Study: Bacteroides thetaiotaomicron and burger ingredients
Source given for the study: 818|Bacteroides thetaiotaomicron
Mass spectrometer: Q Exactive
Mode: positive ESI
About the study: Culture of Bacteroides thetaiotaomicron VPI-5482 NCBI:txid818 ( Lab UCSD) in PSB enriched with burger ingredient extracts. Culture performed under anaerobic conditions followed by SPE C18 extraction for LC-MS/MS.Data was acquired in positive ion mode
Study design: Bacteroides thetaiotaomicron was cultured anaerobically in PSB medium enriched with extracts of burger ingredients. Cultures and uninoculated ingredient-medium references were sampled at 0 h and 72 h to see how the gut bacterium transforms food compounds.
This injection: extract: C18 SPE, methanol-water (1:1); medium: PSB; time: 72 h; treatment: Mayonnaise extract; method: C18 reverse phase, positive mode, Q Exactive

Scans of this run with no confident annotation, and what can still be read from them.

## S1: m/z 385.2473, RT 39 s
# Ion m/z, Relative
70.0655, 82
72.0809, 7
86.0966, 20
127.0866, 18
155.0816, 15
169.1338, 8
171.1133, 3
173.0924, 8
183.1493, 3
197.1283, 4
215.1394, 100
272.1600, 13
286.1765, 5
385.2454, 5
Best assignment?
Candidate ion formulas, none certain: C23H33N2O3+ (81% of fragment height). The first would be C23H32N2O3 as [M+H]+. If C23H33N2O3+: assigned ions: 215.1394 C10H19N2O3+, 197.1283 C10H17N2O2+, 173.0924 C7H13N2O3+, 169.1338 C9H17N2O+, 155.0816 C7H11N2O2+, 127.0866 C6H11N2O+, 86.0966 C5H12N+, 72.0809 C4H10N+, 70.0655 C4H8N+. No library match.

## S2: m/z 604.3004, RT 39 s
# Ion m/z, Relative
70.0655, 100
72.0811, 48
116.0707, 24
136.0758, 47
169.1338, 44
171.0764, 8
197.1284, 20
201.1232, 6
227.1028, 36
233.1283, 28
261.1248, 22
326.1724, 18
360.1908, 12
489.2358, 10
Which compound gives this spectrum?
[M+H]+ of C29H41N5O9; a weak lead is beta-casochemotide-1, CC(C)C(NC(=O)C1CCCN1C(=O)C(N)Cc1ccc(O)cc1)C(=O)NC(CCC(=O)O)C(=O)N1CCCC1C(=O)O or something close to it. Likely class: Polypeptides.
Ranked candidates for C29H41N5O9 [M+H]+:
- beta-casochemotide-1, CC(C)C(NC(=O)C1CCCN1C(=O)C(N)Cc1ccc(O)cc1)C(=O)NC(CCC(=O)O)C(=O)N1CCCC1C(=O)O: 44%
- other: 56%
Annotated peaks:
- 70.0655: C4H8N+
- 72.0811: C4H10N+
- 116.0707: C5H10NO2+
- 136.0758: C8H10NO+
- 169.1338: C9H17N2O+
- 171.0764: C7H11N2O3+
- 197.1284: C10H17N2O2+
- 201.1232: C9H17N2O3+
- 227.1028: C10H15N2O4+
- 233.1283: C13H17N2O2+
- 360.1908: C19H26N3O4+
- 489.2358: C24H33N4O7+

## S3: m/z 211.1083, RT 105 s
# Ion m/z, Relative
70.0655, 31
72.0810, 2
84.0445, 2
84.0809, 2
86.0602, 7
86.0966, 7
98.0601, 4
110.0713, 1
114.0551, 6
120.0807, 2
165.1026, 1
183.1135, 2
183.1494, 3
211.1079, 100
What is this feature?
[M+H]+ of C10H14N2O3; a weak lead is Cyclic-Pro-hyp, O=C1C2CC(O)CN2C(=O)C2CCCN12 or something close to it. Likely class: Carboxylic acids and derivatives.
Ranked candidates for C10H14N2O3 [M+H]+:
- Cyclic-Pro-hyp, O=C1C2CC(O)CN2C(=O)C2CCCN12: 56%
- other: 44%
Annotated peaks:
- 70.0655: C4H8N+
- 72.0810: C4H10N+
- 84.0445: C4H6NO+
- 84.0809: C5H10N+
- 86.0602: C4H8NO+
- 86.0966: C5H12N+
- 98.0601: C5H8NO+
- 114.0551: C5H8NO2+ (C5H7NO lost)
- 120.0807: C8H10N+ (C2H5NO3 lost)
- 183.1135: C9H15N2O2+ (CO lost)
- 211.1079: C10H15N2O3+ precursor

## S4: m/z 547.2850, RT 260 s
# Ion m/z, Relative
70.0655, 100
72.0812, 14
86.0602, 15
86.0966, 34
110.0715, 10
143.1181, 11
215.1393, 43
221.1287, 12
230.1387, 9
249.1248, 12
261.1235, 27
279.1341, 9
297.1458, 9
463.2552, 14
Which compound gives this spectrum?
By mass alone: 143.1181 C7H15N2O+, 110.0715 C5H8N3+, 86.0966 C5H12N+, 86.0602 C4H8NO+, 72.0812 C4H10N+, 70.0655 C4H8N+. Formula: undetermined. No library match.

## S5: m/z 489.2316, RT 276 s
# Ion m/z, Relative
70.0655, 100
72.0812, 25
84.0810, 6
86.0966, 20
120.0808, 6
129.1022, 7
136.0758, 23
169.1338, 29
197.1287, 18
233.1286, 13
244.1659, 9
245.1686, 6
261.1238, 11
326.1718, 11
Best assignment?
By mass alone: 169.1338 C9H17N2O+, 136.0758 C8H10NO+, 129.1022 C6H13N2O+, 120.0808 C8H10N+, 86.0966 C5H12N+, 84.0810 C5H10N+, 72.0812 C4H10N+, 70.0655 C4H8N+. Formula: undetermined. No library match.

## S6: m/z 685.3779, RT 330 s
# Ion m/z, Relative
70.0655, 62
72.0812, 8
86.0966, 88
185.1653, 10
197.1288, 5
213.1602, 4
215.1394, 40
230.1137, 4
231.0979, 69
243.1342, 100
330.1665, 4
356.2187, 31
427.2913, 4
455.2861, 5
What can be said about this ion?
C31H53N6O11+; most likely C31H52N6O11 as [M+H]+. No structure assigned. Likely class: Carboxylic acids and derivatives.
Annotated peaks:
- 70.0655: C4H8N+
- 72.0812: C4H10N+
- 86.0966: C5H12N+
- 185.1653: C10H21N2O+
- 197.1288: C10H17N2O2+
- 213.1602: C11H21N2O2+
- 215.1394: C10H19N2O3+
- 230.1137: C9H16N3O4+
- 231.0979: C9H15N2O5+
- 243.1342: C11H19N2O4+
- 356.2187: C17H30N3O5+

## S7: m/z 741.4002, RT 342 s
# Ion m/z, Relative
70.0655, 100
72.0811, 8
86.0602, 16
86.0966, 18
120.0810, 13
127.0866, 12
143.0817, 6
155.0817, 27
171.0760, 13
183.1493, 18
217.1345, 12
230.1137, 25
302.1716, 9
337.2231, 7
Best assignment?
By mass alone: 171.0760 C7H11N2O3+, 155.0817 C7H11N2O2+, 143.0817 C6H11N2O2+, 127.0866 C6H11N2O+, 120.0810 C8H10N+, 86.0966 C5H12N+, 86.0602 C4H8NO+, 72.0811 C4H10N+, 70.0655 C4H8N+. Formula: undetermined. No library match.

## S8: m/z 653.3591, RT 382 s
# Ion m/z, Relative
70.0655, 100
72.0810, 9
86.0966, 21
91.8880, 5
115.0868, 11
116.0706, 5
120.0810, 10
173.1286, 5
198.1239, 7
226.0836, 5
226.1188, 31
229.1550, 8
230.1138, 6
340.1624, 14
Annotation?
C29H49N8O9+; most likely C29H48N8O9 as [M+H]+. No structure assigned.
Annotated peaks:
- 70.0655: C4H8N+
- 72.0810: C4H10N+
- 86.0966: C5H12N+
- 115.0868: C5H11N2O+
- 116.0706: C5H10NO2+
- 120.0810: C8H10N+
- 173.1286: C8H17N2O2+
- 198.1239: C9H16N3O2+
- 226.0836: C10H8N7+
- 226.1188: C10H16N3O3+
- 229.1550: C11H21N2O3+
- 230.1138: C9H16N3O4+
- 340.1624: C14H22N5O5+

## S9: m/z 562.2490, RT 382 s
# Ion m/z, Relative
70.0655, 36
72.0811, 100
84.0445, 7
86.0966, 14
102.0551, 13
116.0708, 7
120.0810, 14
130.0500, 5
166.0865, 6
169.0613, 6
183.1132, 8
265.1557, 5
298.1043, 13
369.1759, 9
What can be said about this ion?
By mass alone: 169.0613 C7H9N2O3+, 130.0500 C5H8NO3+, 120.0810 C8H10N+, 116.0708 C5H10NO2+, 102.0551 C4H8NO2+, 86.0966 C5H12N+, 84.0445 C4H6NO+, 72.0811 C4H10N+, 70.0655 C4H8N+. Formula: undetermined. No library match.

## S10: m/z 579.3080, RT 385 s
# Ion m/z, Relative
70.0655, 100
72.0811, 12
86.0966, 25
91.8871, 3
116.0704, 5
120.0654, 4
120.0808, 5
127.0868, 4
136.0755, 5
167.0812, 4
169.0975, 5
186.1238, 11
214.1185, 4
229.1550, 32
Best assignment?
By mass alone: 169.0975 C8H13N2O2+, 136.0755 C8H10NO+, 120.0808 C8H10N+, 86.0966 C5H12N+, 72.0811 C4H10N+, 70.0655 C4H8N+. Formula: undetermined. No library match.

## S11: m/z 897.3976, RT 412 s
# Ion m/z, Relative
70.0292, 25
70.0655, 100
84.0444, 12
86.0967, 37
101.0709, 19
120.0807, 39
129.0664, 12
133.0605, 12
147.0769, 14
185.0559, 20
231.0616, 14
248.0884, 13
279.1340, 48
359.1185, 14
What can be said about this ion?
By mass alone: 147.0769 C5H11N2O3+, 129.0664 C5H9N2O2+, 120.0807 C8H10N+, 101.0709 C4H9N2O+, 86.0967 C5H12N+, 84.0444 C4H6NO+, 70.0655 C4H8N+, 70.0292 C3H4NO+. Formula: undetermined. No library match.

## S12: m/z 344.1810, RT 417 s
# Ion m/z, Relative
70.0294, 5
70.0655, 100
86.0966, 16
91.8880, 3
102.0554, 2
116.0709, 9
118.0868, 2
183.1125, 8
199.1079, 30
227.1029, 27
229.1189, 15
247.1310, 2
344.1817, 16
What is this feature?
[M+H]+ of C15H25N3O6; a weak lead is Pro-Glu-Val, CC(C)C(NC(=O)C(CCC(=O)O)NC(=O)C1CCCN1)C(=O)O or something close to it.
Ranked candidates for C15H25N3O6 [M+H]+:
- Pro-Glu-Val, CC(C)C(NC(=O)C(CCC(=O)O)NC(=O)C1CCCN1)C(=O)O: 44%
- other: 56%
Annotated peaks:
- 70.0294: C3H4NO+
- 70.0655: C4H8N+
- 86.0966: C5H12N+
- 116.0709: C5H10NO2+
- 183.1125: C9H15N2O2+
- 199.1079: C9H15N2O3+
- 227.1029: C10H15N2O4+
- 229.1189: C10H17N2O4+
- 344.1817: C15H26N3O6+ precursor

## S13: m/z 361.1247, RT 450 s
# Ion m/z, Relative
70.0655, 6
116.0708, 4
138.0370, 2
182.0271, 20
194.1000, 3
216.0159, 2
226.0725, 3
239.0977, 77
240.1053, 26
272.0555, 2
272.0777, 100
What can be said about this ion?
By mass alone: 70.0655 C4H8N+. Candidate ion formulas, none certain: C15H25N2O4S2+ (90% of fragment height). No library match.

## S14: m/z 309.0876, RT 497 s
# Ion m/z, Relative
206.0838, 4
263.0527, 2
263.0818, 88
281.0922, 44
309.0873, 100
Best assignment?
Likely Flazin, O=C(O)c1cc2c([nH]c3ccccc32)c(-c2ccc(CO)o2)n1 (C17H12N2O4, [M+H]+).
Ranked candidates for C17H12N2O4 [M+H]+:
- Flazin, O=C(O)c1cc2c([nH]c3ccccc32)c(-c2ccc(CO)o2)n1: 76%
- other: 24%
Annotated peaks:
- 263.0818: C16H11N2O2+ (CH2O2 lost)
- 281.0922: C16H13N2O3+ (CO lost)
- 309.0873: C17H13N2O4+ precursor

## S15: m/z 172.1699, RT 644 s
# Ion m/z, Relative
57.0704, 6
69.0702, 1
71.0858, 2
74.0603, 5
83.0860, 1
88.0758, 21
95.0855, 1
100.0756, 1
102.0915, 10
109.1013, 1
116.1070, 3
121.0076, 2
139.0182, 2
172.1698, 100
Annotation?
Likely Decanamide, CCCCCCCCCC(N)=O (C10H21NO, [M+H]+). Likely class: Fatty Acyls.
Ranked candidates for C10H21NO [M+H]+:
- Decanamide, CCCCCCCCCC(N)=O: 73%
- other: 27%
Annotated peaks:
- 57.0704: C4H9+ (*CCCC)
- 69.0702: C5H9+
- 71.0858: C5H11+ (*CCCCC)
- 74.0603: C3H8NO+ (C7H14 lost)
- 88.0758: C4H10NO+ (*CCCC(N)=O)
- 95.0855: C7H11+ (C3H11NO lost)
- 100.0756: C5H10NO+ (*CCCCC(N)=O)
- 102.0915: C5H12NO+ (*CCCCC(N)=O)
- 116.1070: C6H14NO+ (*CCCCCC(N)=O)
- 172.1698: C10H22NO+ precursor
